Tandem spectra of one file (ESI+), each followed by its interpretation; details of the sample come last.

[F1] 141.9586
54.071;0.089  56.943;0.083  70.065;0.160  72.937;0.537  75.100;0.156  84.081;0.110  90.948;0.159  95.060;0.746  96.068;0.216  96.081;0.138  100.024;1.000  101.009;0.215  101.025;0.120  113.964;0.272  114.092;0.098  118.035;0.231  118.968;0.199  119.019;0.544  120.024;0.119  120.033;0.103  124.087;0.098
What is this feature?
Reads as iron adduct ion (FeC3H4NO2+). This scan alone may not settle the call. Confidence 0.94. It comes off at 0.2 min.

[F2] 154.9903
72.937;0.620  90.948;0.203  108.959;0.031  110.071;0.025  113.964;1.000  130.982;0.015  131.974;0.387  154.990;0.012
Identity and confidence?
Likely inorganic or metal-containing ion. Confidence 0.80. It comes off at 0.6 min.

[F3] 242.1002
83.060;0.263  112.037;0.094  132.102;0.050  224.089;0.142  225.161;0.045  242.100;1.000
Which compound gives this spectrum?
Ion formula C9H17NNaO5+; adduct and structure open. This scan alone may not settle the call. It comes off at 0.6 min.

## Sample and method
Organism: Rattus
Instrument: Q Exactive
Preparation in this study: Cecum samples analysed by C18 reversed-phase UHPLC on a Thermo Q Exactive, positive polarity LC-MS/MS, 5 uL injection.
Material: cecum
Method: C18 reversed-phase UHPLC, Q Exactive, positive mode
Study: SEED - Rat Cecum
